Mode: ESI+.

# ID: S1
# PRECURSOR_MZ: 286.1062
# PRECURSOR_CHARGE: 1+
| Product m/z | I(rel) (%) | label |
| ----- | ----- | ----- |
| 268.096 | 100 | C16H14NO3+ (H2O lost) |
| 286.106 | 35 | C16H16NO4+ precursor |
| 269.099 | 22 |  |
Interpretation: [M+H]+ of C16H15NO4, probably Coumarin 343, O=C(O)c1cc2cc3c4c(c2oc1=O)CCCN4CCC3. Retention time: 4.6 min.
Possible structures for C16H15NO4 [M+H]+ (probability): Coumarin 343, O=C(O)c1cc2cc3c4c(c2oc1=O)CCCN4CCC3: 0.82; not listed: 0.18

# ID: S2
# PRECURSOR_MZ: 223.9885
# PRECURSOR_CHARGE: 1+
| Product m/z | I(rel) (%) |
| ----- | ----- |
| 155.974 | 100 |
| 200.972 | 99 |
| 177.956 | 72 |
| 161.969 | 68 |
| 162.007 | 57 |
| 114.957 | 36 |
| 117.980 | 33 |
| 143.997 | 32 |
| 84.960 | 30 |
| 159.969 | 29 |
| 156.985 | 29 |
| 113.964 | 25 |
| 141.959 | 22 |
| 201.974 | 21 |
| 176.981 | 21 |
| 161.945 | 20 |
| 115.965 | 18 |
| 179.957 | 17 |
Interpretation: Reads as inorganic or metal-containing ion. Retention time: 4.5 min.

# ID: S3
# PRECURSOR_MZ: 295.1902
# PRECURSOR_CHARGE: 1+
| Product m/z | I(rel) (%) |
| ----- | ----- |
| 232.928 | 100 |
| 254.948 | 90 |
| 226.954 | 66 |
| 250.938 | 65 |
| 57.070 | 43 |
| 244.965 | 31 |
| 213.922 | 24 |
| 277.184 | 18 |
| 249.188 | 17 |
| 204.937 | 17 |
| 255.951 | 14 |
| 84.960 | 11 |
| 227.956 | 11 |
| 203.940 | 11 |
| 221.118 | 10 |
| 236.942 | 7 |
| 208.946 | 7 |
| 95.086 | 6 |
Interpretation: Ion formula probably C17H27O4+. A better scan would help confirm this. Much of the strong signal is not assigned to this ion. Retention time: 4.5 min.

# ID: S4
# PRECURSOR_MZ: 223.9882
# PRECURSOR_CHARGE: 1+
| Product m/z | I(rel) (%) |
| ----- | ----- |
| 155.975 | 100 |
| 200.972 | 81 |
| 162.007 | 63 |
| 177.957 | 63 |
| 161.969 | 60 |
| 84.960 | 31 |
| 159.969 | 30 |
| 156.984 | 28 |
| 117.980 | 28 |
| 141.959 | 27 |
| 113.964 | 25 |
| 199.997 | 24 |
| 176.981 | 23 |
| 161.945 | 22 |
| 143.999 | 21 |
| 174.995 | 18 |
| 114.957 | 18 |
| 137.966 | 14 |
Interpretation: Reads as inorganic or metal-containing ion. Retention time: 4.2 min.

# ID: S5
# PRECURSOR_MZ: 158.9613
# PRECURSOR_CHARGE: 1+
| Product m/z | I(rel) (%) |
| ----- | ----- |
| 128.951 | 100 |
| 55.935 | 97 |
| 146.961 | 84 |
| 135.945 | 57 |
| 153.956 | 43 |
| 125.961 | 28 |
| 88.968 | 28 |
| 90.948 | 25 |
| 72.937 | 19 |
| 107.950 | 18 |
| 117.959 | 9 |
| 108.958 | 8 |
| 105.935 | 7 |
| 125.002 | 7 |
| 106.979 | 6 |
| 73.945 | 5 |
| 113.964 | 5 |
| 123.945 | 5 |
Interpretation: Reads as inorganic or metal-containing ion. Retention time: 4.2 min.

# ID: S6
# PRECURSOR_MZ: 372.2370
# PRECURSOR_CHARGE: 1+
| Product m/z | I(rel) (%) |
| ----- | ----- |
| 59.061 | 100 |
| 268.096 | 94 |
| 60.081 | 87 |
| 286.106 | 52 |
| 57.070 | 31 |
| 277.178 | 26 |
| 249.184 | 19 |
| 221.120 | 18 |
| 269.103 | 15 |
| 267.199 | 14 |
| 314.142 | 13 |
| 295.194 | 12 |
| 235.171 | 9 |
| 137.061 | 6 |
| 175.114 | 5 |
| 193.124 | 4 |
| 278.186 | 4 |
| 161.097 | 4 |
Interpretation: Composition C19H34NO6+; not identified further. A better scan would help confirm this. Much of the strong signal is not assigned to this ion. Retention time: 4.6 min.

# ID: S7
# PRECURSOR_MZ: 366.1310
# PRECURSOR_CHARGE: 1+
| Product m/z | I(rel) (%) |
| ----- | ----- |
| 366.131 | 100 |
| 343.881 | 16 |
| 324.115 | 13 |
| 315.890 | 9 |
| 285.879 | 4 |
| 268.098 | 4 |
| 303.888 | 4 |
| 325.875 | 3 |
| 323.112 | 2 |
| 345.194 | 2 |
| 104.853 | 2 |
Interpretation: Composition C19H21NNaO5+; not identified further. This ion alone may not settle the call. Retention time: 4.2 min.

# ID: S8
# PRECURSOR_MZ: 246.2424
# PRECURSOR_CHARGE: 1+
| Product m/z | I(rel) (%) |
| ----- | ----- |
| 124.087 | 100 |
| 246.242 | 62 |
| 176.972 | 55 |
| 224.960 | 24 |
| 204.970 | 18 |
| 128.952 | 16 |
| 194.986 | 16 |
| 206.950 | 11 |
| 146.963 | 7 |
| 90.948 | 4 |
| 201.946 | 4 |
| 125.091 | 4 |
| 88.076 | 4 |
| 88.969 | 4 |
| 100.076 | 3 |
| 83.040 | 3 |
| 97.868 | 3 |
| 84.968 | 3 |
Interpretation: Ion formula probably C14H32NO2+. A better scan would help confirm this. Retention time: 4.2 min.

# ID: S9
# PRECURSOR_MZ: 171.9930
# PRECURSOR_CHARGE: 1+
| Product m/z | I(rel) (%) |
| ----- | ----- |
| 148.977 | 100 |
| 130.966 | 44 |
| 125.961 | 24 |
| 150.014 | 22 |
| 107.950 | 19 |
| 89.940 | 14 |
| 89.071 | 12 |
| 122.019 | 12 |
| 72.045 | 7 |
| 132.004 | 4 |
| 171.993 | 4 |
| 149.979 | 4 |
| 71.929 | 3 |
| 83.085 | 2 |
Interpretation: Reads as inorganic or metal-containing ion. Retention time: 4.5 min.

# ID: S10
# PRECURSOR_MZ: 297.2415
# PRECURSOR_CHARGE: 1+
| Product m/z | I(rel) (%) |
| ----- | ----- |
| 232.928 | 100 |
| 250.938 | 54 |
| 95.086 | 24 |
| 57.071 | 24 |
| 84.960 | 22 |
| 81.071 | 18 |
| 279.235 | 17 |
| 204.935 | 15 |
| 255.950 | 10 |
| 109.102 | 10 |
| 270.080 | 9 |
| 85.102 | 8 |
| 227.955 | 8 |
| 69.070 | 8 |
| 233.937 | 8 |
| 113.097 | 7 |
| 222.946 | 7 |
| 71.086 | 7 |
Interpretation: Composition C18H33O3+; not identified further. Much of the strong signal is not assigned to this ion. Retention time: 4.4 min.

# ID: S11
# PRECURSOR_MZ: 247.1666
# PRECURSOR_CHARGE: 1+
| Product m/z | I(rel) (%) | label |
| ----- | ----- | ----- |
| 124.087 | 100 | C6H10N3+ |
| 224.962 | 21 |  |
| 206.951 | 18 |  |
| 201.946 | 15 |  |
| 125.092 | 6 |  |
| 210.148 | 4 |  |
| 184.971 | 4 |  |
| 159.129 | 3 |  |
| 88.076 | 3 |  |
| 58.917 | 2 |  |
Interpretation: Ion formula probably C12H19N6+. A better scan would help confirm this. Retention time: 4.5 min.

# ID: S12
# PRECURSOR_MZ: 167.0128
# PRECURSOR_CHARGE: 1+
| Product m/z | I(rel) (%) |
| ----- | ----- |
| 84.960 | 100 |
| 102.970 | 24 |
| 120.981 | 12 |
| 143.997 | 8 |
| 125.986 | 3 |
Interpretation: Reads as inorganic or metal-containing ion. Retention time: 4.4 min.

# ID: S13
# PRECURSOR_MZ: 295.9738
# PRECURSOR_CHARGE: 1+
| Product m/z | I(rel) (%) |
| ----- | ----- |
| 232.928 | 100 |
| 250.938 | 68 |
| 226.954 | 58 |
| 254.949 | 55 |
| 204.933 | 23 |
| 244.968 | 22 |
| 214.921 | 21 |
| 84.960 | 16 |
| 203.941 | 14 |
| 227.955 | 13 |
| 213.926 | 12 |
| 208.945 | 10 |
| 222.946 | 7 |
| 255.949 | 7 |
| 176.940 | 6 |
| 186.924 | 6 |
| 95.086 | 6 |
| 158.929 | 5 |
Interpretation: Reads as inorganic or metal-containing ion. Retention time: 4.2 min.

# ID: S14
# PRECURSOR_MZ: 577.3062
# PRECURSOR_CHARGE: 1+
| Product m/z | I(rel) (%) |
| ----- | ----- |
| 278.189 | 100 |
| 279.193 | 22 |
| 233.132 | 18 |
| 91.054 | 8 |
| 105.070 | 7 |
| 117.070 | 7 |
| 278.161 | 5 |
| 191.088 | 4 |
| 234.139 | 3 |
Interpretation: Not annotated. Retention time: 4.2 min.

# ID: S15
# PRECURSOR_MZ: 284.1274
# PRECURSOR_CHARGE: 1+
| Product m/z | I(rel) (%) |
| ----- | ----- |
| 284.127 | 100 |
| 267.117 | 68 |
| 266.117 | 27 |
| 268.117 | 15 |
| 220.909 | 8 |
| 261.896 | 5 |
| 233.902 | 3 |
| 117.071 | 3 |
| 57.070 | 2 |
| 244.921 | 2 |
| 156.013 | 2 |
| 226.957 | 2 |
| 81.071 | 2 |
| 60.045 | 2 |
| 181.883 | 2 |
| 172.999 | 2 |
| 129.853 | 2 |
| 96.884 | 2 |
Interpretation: Ion formula probably C17H18NO3+. The call may need more than this one scan. Retention time: 4.3 min.

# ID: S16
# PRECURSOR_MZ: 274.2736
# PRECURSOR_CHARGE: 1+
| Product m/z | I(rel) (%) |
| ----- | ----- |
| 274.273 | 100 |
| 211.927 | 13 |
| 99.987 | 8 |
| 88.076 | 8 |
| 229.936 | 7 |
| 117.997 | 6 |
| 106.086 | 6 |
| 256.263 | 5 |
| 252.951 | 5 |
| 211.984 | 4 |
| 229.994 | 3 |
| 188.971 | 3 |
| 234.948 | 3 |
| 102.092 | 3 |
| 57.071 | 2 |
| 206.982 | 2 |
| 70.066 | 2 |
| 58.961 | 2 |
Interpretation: Composition C16H36NO2+; not identified further. Retention time: 4.4 min.

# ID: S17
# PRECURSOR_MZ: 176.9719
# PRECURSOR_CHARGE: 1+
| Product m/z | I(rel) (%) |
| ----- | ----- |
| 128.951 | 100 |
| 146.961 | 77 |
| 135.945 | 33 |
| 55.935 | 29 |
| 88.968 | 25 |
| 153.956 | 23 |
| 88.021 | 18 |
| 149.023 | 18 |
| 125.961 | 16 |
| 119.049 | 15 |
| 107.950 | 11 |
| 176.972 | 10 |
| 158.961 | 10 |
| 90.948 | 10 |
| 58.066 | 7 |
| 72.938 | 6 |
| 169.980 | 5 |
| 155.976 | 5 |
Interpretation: Reads as inorganic or metal-containing ion. Retention time: 4.4 min.

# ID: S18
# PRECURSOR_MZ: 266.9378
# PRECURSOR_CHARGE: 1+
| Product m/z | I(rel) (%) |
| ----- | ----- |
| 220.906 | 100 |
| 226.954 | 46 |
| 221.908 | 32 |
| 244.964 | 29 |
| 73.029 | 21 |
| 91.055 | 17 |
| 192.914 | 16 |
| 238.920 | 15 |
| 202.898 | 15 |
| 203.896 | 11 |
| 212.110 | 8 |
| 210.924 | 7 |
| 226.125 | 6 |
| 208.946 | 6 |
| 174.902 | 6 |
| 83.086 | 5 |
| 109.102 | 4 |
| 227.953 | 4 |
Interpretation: Reads as inorganic or metal-containing ion. Retention time: 4.3 min.

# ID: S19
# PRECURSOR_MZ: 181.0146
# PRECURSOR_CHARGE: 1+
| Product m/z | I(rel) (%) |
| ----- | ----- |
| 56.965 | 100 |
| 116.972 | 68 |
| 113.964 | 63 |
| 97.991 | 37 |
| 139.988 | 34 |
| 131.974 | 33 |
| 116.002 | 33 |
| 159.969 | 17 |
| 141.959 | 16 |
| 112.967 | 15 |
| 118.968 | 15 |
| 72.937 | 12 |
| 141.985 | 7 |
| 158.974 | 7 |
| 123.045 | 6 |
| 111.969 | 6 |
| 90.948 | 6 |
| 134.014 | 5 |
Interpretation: Reads as inorganic or metal-containing ion. Retention time: 4.3 min.

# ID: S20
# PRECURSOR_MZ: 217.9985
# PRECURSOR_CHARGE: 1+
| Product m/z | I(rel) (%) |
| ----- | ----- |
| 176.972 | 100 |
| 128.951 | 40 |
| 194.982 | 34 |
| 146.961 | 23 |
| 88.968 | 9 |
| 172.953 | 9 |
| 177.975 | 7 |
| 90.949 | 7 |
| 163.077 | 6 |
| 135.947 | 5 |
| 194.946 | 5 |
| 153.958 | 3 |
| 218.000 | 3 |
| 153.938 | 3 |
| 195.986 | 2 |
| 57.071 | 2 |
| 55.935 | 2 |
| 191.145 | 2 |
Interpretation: Reads as inorganic or metal-containing ion. Retention time: 4.3 min.

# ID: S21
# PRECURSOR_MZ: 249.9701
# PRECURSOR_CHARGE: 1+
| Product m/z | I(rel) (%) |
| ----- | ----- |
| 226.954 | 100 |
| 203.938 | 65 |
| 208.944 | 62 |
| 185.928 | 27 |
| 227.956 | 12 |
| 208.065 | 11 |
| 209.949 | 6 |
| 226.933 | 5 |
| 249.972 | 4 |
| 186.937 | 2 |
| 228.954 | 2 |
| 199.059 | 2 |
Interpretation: Reads as inorganic or metal-containing ion. Retention time: 4.2 min.

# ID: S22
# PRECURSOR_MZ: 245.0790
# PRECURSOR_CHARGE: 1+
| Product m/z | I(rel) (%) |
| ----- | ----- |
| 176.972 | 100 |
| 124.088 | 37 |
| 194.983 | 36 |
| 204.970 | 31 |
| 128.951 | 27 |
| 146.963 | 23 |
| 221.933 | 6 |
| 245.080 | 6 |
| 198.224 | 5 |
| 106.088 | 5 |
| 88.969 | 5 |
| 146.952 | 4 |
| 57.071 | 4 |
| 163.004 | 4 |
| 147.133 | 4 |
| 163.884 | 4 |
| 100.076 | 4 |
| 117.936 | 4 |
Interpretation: Ion formula probably C12H14NaO4+. This ion alone may not settle the call. Much of the strong signal is not assigned to this ion. Retention time: 4.3 min.

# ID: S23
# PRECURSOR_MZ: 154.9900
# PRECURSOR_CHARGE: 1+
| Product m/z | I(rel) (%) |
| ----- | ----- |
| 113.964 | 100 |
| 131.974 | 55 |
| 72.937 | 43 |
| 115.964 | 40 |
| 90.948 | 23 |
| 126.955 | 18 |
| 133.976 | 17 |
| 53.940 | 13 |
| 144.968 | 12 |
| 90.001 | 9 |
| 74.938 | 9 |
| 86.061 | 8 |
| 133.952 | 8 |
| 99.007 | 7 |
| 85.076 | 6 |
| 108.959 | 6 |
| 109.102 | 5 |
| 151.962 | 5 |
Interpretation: Reads as inorganic or metal-containing ion. Retention time: 4.3 min.

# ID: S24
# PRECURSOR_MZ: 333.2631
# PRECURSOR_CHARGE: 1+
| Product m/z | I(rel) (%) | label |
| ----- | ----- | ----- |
| 279.231 | 100 | C18H31O2+ (3 H2O lost) |
| 81.070 | 78 | C6H9+ |
| 95.085 | 58 | C7H11+ |
| 109.101 | 48 | C8H13+ |
| 57.070 | 44 | C4H9+ |
| 67.054 | 41 | C5H7+ |
| 113.096 | 36 | C7H13O+ |
| 135.118 | 34 |  |
| 127.113 | 27 |  |
| 107.087 | 27 |  |
| 133.103 | 27 |  |
| 121.102 | 25 |  |
| 139.113 | 24 |  |
| 85.102 | 24 | C6H13+ |
| 187.135 | 24 |  |
| 280.239 | 23 |  |
| 123.118 | 22 |  |
| 147.119 | 21 |  |
Interpretation: Likely formula C18H36O5 ([M+H]+, ion C18H37O5+). Retention time: 4.3 min.
Possible structures for C18H36O5 [M+H]+ (probability): 9,11,12-trihydroxyoctadecanoic acid, CCCCCCC(O)C(O)CC(O)CCCCCCCC(=O)O: 0.09; 10,11,12-trihydroxyoctadecanoic acid, CCCCCCC(O)C(O)C(O)CCCCCCCCC(=O)O: 0.06; 9,10,12-trihydroxyoctadecanoic acid, CCCCCCC(O)CC(O)C(O)CCCCCCCC(=O)O: 0.05; not listed: 0.80

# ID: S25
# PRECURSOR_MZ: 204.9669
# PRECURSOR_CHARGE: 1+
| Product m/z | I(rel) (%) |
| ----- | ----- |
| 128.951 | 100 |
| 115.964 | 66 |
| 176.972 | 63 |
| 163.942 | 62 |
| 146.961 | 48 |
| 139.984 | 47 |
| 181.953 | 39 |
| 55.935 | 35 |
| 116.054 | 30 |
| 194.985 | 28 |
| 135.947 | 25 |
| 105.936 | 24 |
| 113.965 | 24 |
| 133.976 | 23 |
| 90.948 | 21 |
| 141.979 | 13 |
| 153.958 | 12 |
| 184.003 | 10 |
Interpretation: Reads as inorganic or metal-containing ion. Retention time: 4.4 min.

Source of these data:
Instrument: Q Exactive
Preparation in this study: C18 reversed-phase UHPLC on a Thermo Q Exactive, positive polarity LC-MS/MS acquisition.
Run type: standard
Method: C18 RP-UHPLC, positive mode, Q Exactive
Data set: ONR HumanStudy
Accession: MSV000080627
